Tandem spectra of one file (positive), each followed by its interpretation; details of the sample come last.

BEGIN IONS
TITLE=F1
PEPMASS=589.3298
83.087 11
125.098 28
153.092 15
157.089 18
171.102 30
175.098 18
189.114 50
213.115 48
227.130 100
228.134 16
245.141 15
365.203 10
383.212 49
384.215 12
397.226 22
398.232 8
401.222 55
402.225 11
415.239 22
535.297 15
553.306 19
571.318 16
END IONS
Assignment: Tentative composition C29H49O12+. This ion alone may not settle the call. Retention time: 5.6 min.
Fragment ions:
83.087 C6H11+
125.098 C8H13O+
153.092 C9H13O2+
171.102 C9H15O3+
175.098 C8H15O4+
189.114 C9H17O4+
213.115 C11H17O4+
227.130 C12H19O4+
245.141 C12H21O5+
397.226 C21H33O7+
401.222 C20H33O8+
535.297 C29H43O9+
553.306 C29H45O10+
571.318 C29H47O11+

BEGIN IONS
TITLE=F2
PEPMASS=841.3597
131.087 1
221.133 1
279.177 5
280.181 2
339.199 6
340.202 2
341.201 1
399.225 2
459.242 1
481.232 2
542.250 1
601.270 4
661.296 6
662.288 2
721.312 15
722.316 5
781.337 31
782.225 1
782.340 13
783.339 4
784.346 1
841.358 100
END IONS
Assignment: Precursor loses C2H4O2 to 781.337, C6H12O6 to 661.296. Retention time: 5.7 min.

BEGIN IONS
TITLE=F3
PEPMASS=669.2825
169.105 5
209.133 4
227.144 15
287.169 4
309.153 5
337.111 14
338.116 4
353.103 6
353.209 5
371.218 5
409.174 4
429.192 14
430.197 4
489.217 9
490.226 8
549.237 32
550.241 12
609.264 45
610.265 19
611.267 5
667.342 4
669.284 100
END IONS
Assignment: Tentative composition C34H46NaO12+. Retention time: 5.4 min.
Fragment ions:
209.133 C16H17+
227.144 C16H19O+
309.153 C13H25O8+
409.174 C17H29O11+
489.217 C26H33O9+
609.264 C32H42NaO10+
669.284 C34H46NaO12+ precursor

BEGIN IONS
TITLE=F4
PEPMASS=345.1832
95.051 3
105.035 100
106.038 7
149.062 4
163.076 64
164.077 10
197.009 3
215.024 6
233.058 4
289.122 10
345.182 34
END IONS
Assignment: Tentative composition C15H31NaO5P+. Class: Organic phosphonic acids and derivatives. This scan alone may not settle the call. Retention time: 6.5 min.
Chance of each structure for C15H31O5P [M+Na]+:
butyl 3-dibutoxyphosphorylpropanoate, CCCCOC(=O)CCP(=O)(OCCCC)OCCCC, p=0.29
butyl 2-dibutoxyphosphorylpropanoate, CCCCOC(=O)C(C)P(=O)(OCCCC)OCCCC, p=0.04
something else, p=0.67
Fragment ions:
105.035 C7H5O+
149.062 C9H9O2+
163.076 C10H11O2+
345.182 C15H31NaO5P+ precursor

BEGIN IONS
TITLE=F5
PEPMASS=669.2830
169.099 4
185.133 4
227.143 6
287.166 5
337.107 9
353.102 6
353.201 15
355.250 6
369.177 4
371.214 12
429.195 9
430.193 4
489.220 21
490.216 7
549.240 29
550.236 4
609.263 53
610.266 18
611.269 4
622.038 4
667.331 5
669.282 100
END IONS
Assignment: Precursor loses C2H4O2 to 609.263, C6H12O6 to 489.220. Retention time: 5.4 min.

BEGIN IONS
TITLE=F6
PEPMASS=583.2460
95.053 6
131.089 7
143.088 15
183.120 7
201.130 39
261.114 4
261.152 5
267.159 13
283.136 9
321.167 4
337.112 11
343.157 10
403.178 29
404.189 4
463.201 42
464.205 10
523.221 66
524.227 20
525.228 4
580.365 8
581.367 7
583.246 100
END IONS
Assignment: Precursor loses C2H4O2 to 523.221. Formula candidates: C26H39N4O9S+ (score 0.19, explains 89%). Retention time: 5.0 min.

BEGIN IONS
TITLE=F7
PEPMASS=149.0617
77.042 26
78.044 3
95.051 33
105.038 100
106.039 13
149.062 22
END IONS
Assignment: Low-mass fragments fit 95.051 C6H7O+. Formula candidates: C6H13O2S+ (score 0.23, explains 80%). Retention time: 5.1 min.

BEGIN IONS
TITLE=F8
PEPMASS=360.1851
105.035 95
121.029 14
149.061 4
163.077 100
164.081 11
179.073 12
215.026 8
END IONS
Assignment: [M+NH4]+ of C20H22O5; best candidate, uncertain: Di(propylene glycol) dibenzoate, CC(COCC(C)OC(=O)c1ccccc1)OC(=O)c1ccccc1. Class: Benzene and substituted derivatives. Retention time: 5.8 min.
Chance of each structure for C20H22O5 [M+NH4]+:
Di(propylene glycol) dibenzoate, CC(COCC(C)OC(=O)c1ccccc1)OC(=O)c1ccccc1, p=0.62
2-(2-benzoyloxypropoxy)propyl benzoate, CC(COC(=O)c1ccccc1)OCC(C)OC(=O)c1ccccc1, p=0.14
2-(1-benzoyloxypropan-2-yloxy)propyl benzoate, CC(COC(=O)c1ccccc1)OC(C)COC(=O)c1ccccc1, p=0.06
3-(3-benzoyloxypropoxy)propyl benzoate, O=C(OCCCOCCCOC(=O)c1ccccc1)c1ccccc1, p=0.04
something else, p=0.14
Fragment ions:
105.035 C7H5O+
121.029 C7H5O2+
149.061 C9H9O2+
163.077 C10H11O2+

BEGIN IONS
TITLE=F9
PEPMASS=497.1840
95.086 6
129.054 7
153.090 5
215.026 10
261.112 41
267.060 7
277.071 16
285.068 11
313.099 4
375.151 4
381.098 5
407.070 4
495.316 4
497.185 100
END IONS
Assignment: Likely formula C25H30O9 ([M+Na]+, ion C25H30NaO9+). Class: Benzene and substituted derivatives. This scan alone may not settle the call. Retention time: 5.6 min.
Fragment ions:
95.086 C7H11+
267.060 C14H12NaO4+
381.098 C19H18NaO7+

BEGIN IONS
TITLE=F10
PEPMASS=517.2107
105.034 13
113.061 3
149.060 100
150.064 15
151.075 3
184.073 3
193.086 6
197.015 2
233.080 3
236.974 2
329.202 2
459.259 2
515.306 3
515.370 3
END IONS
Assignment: Tentative composition C27H33O10+. This ion alone may not settle the call. Retention time: 6.5 min.
Fragment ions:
105.034 C7H5O+
149.060 C9H9O2+
193.086 C11H13O3+

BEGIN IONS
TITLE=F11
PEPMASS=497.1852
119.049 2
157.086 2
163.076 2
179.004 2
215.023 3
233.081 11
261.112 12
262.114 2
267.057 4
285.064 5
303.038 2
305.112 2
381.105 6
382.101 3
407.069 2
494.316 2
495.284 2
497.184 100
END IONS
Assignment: Likely formula C25H30O9 ([M+Na]+, ion C25H30NaO9+). This scan alone may not settle the call. Retention time: 5.6 min.
Fragment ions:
157.086 C8H13O3+
163.076 C10H11O2+
285.064 C12H13O8+
305.112 C18H18NaO3+
497.184 C25H30NaO9+ precursor

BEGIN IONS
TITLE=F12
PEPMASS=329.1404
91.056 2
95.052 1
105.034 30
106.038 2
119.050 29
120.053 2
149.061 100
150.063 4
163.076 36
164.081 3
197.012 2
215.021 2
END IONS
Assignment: [M+H]+ of C19H20O5; best candidate, uncertain: 2-(2-benzoyloxyethoxy)ethyl 4-methylbenzoate, Cc1ccc(C(=O)OCCOCCOC(=O)c2ccccc2)cc1. Retention time: 6.4 min.
Chance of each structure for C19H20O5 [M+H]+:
2-(2-benzoyloxyethoxy)ethyl 4-methylbenzoate, Cc1ccc(C(=O)OCCOCCOC(=O)c2ccccc2)cc1, p=0.61
something else, p=0.39
Fragment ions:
105.034 C7H5O+
119.050 C8H7O+
149.061 C9H9O2+
163.076 C10H11O2+

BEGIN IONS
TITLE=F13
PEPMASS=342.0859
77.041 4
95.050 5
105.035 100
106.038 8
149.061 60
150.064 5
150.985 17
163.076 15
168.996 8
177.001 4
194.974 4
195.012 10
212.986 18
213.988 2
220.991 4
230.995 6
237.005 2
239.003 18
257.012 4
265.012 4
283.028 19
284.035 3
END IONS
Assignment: Unassigned. Retention time: 6.0 min.

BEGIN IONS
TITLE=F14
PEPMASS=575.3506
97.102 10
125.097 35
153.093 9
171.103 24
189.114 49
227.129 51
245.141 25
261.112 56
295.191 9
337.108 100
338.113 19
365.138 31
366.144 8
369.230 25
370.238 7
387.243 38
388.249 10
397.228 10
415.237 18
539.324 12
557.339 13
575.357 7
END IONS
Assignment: Tentative composition C29H51O11+. This scan alone may not settle the call. Retention time: 5.7 min.
Fragment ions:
97.102 C7H13+
125.097 C8H13O+
153.093 C9H13O2+
171.103 C9H15O3+
189.114 C9H17O4+
227.129 C12H19O4+
245.141 C12H21O5+
261.112 C15H17O4+
295.191 C17H27O4+
369.230 C20H33O6+
387.243 C20H35O7+
415.237 C21H35O8+
539.324 C29H47O9+
557.339 C29H49O10+

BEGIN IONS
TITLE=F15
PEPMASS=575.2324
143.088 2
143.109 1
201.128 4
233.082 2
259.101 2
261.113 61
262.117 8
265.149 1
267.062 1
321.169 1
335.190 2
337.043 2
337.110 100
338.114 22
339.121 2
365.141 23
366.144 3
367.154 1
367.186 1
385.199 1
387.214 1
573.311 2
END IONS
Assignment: Tentative composition C31H36NaO9+. This scan alone may not settle the call. Retention time: 5.1 min.
Fragment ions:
337.110 C20H17O5+

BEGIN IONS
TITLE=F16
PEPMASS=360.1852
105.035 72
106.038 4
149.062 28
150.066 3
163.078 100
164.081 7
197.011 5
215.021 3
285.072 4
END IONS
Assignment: Ion formula C20H26NO5+; adduct and structure open. This scan alone may not settle the call. Retention time: 5.0 min.
Fragment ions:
105.035 C7H5O+
149.062 C9H9O2+

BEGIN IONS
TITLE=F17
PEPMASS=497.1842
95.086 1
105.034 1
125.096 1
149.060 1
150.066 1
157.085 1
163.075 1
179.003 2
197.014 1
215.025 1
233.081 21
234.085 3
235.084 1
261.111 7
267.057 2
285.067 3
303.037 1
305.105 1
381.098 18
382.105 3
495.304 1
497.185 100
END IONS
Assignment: Likely formula C25H30O9 ([M+Na]+, ion C25H30NaO9+). Class: Benzene and substituted derivatives. This scan alone may not settle the call. Retention time: 5.7 min.
Fragment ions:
95.086 C7H11+
105.034 C7H5O+
125.096 C8H13O+
149.060 C9H9O2+
163.075 C10H11O2+
305.105 C16H17O6+
381.098 C19H18NaO7+
497.185 C25H30NaO9+ precursor

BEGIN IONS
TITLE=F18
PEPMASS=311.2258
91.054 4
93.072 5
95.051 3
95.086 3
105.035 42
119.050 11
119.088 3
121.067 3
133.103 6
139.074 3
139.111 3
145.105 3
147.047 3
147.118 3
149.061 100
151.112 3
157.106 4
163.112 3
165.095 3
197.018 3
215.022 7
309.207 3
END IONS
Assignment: Tentative composition C18H31O4+. This scan alone may not settle the call. Retention time: 5.5 min.
Fragment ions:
93.072 C7H9+
105.035 C7H5O+
119.050 C8H7O+
133.103 C10H13+
149.061 C9H9O2+

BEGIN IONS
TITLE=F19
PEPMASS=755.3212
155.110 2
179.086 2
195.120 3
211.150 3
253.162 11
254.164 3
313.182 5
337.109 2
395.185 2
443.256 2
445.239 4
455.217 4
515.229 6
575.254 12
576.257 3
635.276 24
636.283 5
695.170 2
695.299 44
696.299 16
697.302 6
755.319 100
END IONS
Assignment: Precursor loses C2H4O2 to 695.299, C6H12O6 to 575.254. Retention time: 5.5 min.

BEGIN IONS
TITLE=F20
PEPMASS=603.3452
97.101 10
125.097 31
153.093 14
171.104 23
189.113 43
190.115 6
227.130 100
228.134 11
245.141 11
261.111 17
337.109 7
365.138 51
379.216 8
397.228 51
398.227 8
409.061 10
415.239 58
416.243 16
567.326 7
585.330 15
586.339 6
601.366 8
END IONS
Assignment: Tentative composition C30H51O12+. Retention time: 5.9 min.
Fragment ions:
97.101 C7H13+
125.097 C8H13O+
153.093 C9H13O2+
171.104 C9H15O3+
189.113 C9H17O4+
227.130 C12H19O4+
245.141 C12H21O5+
261.111 C15H17O4+
379.216 C21H31O6+
585.330 C30H49O11+

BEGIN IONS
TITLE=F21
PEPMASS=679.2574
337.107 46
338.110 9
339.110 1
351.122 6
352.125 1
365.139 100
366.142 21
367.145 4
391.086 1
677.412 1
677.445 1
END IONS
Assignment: Likely formula C19H20O5 ([2M+Na]+, ion C38H40NaO10+). Class: Benzene and substituted derivatives. This ion alone may not settle the call. Retention time: 6.3 min.

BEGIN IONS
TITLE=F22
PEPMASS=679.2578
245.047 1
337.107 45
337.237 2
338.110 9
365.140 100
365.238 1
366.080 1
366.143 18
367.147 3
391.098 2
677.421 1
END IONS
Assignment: Tentative composition C38H40NaO10+. This ion alone may not settle the call. Retention time: 6.3 min.

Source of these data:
Species: Homo sapiens
Instrument: maXis
Preparation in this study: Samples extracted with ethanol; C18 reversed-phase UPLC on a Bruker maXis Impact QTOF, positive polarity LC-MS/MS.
Method: C18 RP-UPLC maXis Impact positive mode
Material: oral cavity swab
Clinical group: healthy late preterm infant
Keywords: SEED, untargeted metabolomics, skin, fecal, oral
